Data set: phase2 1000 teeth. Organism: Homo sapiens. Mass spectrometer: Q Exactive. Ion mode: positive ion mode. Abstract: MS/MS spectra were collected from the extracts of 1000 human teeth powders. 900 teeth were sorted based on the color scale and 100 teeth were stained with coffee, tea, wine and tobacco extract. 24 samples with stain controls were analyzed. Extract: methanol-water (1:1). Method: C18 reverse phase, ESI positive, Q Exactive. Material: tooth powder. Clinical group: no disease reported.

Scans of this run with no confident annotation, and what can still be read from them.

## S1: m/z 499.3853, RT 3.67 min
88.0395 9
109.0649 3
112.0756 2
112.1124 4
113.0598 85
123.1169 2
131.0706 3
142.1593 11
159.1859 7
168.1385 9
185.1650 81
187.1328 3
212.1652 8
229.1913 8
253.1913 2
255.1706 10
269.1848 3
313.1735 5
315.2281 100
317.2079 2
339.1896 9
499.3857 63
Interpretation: Low-mass fragments fit 168.1385 C10H18NO+, 159.1859 C9H23N2+, 142.1593 C9H20N+, 113.0598 C6H9O2+, 88.0395 C3H6NO2+. Candidate ion formulas, none certain: C26H51N4O5+ (score 0.16, explains 92%). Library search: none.

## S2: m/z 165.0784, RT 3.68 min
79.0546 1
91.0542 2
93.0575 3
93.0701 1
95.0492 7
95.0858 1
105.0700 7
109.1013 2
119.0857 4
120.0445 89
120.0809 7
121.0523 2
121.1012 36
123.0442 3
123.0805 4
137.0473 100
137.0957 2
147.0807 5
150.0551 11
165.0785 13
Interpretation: Mass differences fit C2H4 to 137.0473. Low-mass fragments fit 120.0809 C8H10N+, 105.0700 C8H9+, 95.0492 C6H7O+. Formula: undetermined. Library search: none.

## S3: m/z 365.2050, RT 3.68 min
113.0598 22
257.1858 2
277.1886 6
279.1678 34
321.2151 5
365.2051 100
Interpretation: Ion formula probably C17H30N2NaO5+. Another ion of the same compound would help confirm this. Confidence 0.56.
Peak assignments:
365.2051 = C17H30N2NaO5+ precursor
321.2151 = C16H30N2NaO3+ (loss of CO2)
279.1678 = C13H24N2NaO3+ (loss of C4H6O2)
277.1886 = C14H26N2NaO2+ (loss of C3H4O3)
257.1858 = C13H25N2O3+
113.0598 = C6H9O2+

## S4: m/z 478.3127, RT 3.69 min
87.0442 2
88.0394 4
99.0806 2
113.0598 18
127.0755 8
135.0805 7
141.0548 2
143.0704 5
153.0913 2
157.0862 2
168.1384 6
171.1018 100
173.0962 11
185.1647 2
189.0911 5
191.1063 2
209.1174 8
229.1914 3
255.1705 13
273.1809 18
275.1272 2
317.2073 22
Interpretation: Ion formula probably C22H44N3O8+. Another ion of the same compound would help confirm this. Confidence 0.70.
Peak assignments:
317.2073 = C15H29N2O5+
273.1809 = C13H25N2O4+
255.1705 = C13H23N2O3+
209.1174 = C12H17O3+
189.0911 = C12H13O2+
173.0962 = C12H13O+
171.1018 = C9H15O3+
168.1384 = C10H18NO+
143.0704 = C7H11O3+
135.0805 = C9H11O+
127.0755 = C7H11O2+
113.0598 = C6H9O2+

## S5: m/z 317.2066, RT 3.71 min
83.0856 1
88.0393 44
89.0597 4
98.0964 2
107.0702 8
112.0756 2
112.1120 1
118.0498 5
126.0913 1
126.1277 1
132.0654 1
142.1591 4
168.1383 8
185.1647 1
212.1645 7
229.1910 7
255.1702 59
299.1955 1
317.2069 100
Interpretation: Ion formula probably C15H29N2O5+. This scan alone may not settle the call. Confidence 0.74.
Peak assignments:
317.2069 = C15H29N2O5+ precursor
255.1702 = C13H23N2O3+ (loss of C2H6O2)
229.1910 = C12H25N2O2+ (loss of C3H4O3)
212.1645 = C12H22NO2+
168.1383 = C10H18NO+
142.1591 = C9H20N+
118.0498 = C4H8NO3+
107.0702 = C4H11O3+
89.0597 = C4H9O2+
88.0393 = C3H6NO2+

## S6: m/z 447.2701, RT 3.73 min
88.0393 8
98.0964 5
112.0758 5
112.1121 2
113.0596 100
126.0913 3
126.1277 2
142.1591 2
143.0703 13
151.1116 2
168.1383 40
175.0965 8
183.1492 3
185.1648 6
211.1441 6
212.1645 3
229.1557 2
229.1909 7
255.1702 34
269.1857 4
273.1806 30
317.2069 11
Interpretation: Ion formula probably C21H39N2O8+. Confidence 0.51.
Peak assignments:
317.2069 = C15H29N2O5+
273.1806 = C13H25N2O4+
269.1857 = C14H25N2O3+
255.1702 = C13H23N2O3+
229.1909 = C12H25N2O2+
211.1441 = C11H19N2O2+
185.1648 = C10H21N2O+
175.0965 = C8H15O4+
168.1383 = C10H18NO+
143.0703 = C7H11O3+
113.0596 = C6H9O2+
112.0758 = C6H10NO+
98.0964 = C6H12N+
88.0393 = C3H6NO2+

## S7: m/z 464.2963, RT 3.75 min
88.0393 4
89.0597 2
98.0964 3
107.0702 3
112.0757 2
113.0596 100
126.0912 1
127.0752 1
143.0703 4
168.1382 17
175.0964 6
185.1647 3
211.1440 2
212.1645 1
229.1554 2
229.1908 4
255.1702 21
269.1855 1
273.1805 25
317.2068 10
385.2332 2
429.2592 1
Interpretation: Candidate ion formulas, none certain: C21H42N3O8+ (score 0.11, explains 100%). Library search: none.

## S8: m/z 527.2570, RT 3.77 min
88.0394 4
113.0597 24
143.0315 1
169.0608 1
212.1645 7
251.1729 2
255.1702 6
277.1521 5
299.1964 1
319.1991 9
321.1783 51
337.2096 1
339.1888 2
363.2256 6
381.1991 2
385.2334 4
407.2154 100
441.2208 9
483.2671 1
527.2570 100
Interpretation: Ion C23H40N2NaO10+, likely [M+Na]+ of C23H40N2O10; structure open. Another ion of the same compound would help confirm this. Confidence 0.74.
Peak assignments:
527.2570 = C23H40N2NaO10+ precursor
441.2208 = C19H34N2NaO8+ (loss of C4H6O2)
407.2154 = C19H32N2NaO6+
363.2256 = C18H32N2NaO4+
321.1783 = C15H26N2NaO4+
319.1991 = C16H28N2NaO3+
277.1521 = C13H22N2NaO3+
255.1702 = C13H23N2O3+
212.1645 = C12H22NO2+
113.0597 = C6H9O2+
88.0394 = C3H6NO2+

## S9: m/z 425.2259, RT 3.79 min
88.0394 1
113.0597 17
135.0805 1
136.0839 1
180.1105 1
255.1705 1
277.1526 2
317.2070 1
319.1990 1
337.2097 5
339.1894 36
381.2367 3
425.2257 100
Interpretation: Ion C19H34N2NaO7+, likely [M+Na]+ of C19H34N2O7; structure open. Confidence 0.88.
Chance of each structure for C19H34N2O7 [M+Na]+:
0.11 C=C(C)C(=O)OCCOC(=O)NCC(C)(C)CC(C)CCNC(=O)OCCO
0.09 C=C(C)C(=O)OCCOC(=O)NCCC(C)CC(C)(C)CNC(=O)OCCO
0.07 C=C(C)C(=O)OCCOC(=O)NCC(C)CC(C)(C)CCNC(=O)OCCO (in silico)
0.06 C=C(C)C(=O)OCCOC(=O)NCCC(C)(C)CC(C)CNC(=O)OCCO (in silico)
0.67 other
Peak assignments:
425.2257 = C19H34N2NaO7+ precursor
381.2367 = C18H34N2NaO5+ (loss of CO2)
339.1894 = C15H28N2NaO5+ (loss of C4H6O2)
337.2097 = C16H30N2NaO4+ (loss of C3H4O3)
277.1526 = C13H22N2NaO3+
113.0597 = C6H9O2+

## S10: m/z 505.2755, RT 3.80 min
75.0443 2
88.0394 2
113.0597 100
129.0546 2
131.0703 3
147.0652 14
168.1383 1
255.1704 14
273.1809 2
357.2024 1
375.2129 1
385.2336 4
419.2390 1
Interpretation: Ion C23H41N2O10+, likely [M+H]+ of C23H40N2O10; structure open. Confidence 0.81.
Peak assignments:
385.2336 = C19H33N2O6+
255.1704 = C13H23N2O3+
147.0652 = C6H11O4+
113.0597 = C6H9O2+

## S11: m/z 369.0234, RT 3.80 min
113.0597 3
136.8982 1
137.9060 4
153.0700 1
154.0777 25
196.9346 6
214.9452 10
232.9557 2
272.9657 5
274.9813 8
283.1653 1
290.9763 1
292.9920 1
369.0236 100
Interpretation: Likely inorganic or metal-containing ion. Confidence 0.80.

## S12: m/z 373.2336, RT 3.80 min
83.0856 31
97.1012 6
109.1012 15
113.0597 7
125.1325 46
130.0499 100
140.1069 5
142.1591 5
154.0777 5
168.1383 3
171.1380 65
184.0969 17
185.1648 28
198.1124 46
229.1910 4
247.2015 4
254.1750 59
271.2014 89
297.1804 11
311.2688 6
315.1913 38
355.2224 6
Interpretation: Ion C18H33N2O6+, likely [M+H]+ of C18H32N2O6; structure open. Confidence 0.84.
Peak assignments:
355.2224 = C18H31N2O5+ (loss of H2O)
315.1913 = C15H27N2O5+ (loss of C3H6O)
297.1804 = C15H25N2O4+ (loss of C3H8O2)
271.2014 = C14H27N2O3+
254.1750 = C14H24NO3+
247.2015 = C12H27N2O3+
198.1124 = C10H16NO3+
185.1648 = C10H21N2O+
184.0969 = C9H14NO3+
171.1380 = C10H19O2+
142.1591 = C9H20N+
140.1069 = C8H14NO+
130.0499 = C5H8NO3+
125.1325 = C9H17+
113.0597 = C6H9O2+
109.1012 = C8H13+
97.1012 = C7H13+
83.0856 = C6H11+

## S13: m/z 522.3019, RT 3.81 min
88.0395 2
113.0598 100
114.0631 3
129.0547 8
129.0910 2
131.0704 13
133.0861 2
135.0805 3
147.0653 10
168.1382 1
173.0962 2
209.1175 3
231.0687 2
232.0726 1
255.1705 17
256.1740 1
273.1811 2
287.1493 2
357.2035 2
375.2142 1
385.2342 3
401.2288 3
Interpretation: Ion formula probably C23H44N3O10+. Another ion of the same compound would help confirm this. Confidence 0.77.
Peak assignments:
255.1705 = C13H23N2O3+
147.0653 = C6H11O4+
131.0704 = C6H11O3+
129.0547 = C6H9O3+
113.0598 = C6H9O2+

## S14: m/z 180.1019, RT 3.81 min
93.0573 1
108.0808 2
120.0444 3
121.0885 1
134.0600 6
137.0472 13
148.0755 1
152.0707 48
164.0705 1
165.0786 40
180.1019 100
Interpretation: [M+H]+ of C10H13NO2; best candidate, uncertain: ethyl 4-(methylamino)benzoate, CCOC(=O)c1ccc(NC)cc1. Confidence 0.61.
Chance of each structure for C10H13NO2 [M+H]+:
0.61 ethyl 4-(methylamino)benzoate, CCOC(=O)c1ccc(NC)cc1
0.04 methyl 4-(dimethylamino)benzoate, COC(=O)c1ccc(N(C)C)cc1
0.35 other
Peak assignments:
180.1019 = C10H14NO2+ precursor
165.0786 = C9H11NO2+•
152.0707 = C8H10NO2+ (loss of C2H4)
137.0472 = C7H7NO2+•
134.0600 = C8H8NO+ (loss of C2H6O)
120.0444 = C7H6NO+ (loss of C3H8O)
108.0808 = C7H10N+ (loss of C3H4O2)

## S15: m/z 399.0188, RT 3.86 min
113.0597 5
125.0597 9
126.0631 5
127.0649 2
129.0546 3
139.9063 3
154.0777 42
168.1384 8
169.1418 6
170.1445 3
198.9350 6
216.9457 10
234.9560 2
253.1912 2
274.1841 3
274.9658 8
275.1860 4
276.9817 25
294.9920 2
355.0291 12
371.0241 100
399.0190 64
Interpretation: Mass differences fit CO to 371.0241, CO2 to 355.0291. Candidate ion formulas, none certain: C15H11O13+ (score 0.78, explains 66%). Assuming C15H11O13+: peaks explained: 371.0241 C14H11O12+, 355.0291 C14H11O11+, 276.9817 C8H5O11+, 216.9457 C2HO12+. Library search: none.

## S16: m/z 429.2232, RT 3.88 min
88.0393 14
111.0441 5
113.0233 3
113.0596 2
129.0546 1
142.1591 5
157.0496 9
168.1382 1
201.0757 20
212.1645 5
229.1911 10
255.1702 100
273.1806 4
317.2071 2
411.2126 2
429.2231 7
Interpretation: Ion C20H33N2O8+, likely [M+H]+ of C20H32N2O8; structure open. Confidence 0.72.
Peak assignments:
429.2231 = C20H33N2O8+ precursor
273.1806 = C13H25N2O4+
255.1702 = C13H23N2O3+
229.1911 = C12H25N2O2+
212.1645 = C12H22NO2+
201.0757 = C9H13O5+
157.0496 = C7H9O4+
142.1591 = C9H20N+
111.0441 = C6H7O2+
88.0393 = C3H6NO2+

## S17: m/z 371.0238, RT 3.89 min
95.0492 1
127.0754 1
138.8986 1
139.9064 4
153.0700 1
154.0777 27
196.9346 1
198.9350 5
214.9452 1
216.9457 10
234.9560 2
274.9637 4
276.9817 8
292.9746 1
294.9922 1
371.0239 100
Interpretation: Likely inorganic or metal-containing ion. Confidence 0.80.

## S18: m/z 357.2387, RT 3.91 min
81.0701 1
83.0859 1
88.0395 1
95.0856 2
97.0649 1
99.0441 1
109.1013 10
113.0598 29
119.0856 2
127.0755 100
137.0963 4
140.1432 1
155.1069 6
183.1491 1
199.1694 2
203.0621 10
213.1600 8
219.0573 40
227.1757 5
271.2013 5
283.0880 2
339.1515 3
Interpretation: Ion formula probably C18H33N2O5+. Another ion of the same compound would help confirm this. Confidence 0.59.
Peak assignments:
271.2013 = C14H27N2O3+ (loss of C4H6O2)
227.1757 = C12H23N2O2+
213.1600 = C11H21N2O2+
155.1069 = C9H15O2+
127.0755 = C7H11O2+
113.0598 = C6H9O2+
109.1013 = C8H13+

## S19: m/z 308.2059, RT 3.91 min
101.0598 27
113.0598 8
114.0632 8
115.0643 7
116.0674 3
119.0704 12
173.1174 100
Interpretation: Ion formula probably C14H30NO6+. This scan alone may not settle the call. Confidence 0.65.
Peak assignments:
173.1174 = C9H17O3+
119.0704 = C5H11O3+
113.0598 = C6H9O2+
101.0598 = C5H9O2+

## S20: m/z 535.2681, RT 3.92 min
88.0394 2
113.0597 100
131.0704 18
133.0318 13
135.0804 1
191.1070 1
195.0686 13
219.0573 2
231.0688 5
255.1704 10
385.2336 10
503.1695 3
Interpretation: Candidate ion formulas, none certain: C24H43N2O9S+ (score 0.17, explains 95%). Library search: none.

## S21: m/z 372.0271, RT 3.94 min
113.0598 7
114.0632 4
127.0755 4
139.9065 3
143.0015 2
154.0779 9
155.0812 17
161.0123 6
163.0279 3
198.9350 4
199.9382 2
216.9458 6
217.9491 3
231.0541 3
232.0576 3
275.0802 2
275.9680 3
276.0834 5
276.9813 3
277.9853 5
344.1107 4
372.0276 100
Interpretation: Likely inorganic or metal-containing ion. This scan alone may not settle the call. Confidence 0.78.

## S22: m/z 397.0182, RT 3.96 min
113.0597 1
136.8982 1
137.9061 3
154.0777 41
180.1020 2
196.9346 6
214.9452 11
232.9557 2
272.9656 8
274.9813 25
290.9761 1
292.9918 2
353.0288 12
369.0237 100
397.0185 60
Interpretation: Mass differences fit CO to 369.0237, CO2 to 353.0288. Candidate ion formulas, none certain: C19H14BrN2O3+ (score 0.13, explains 93%). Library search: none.
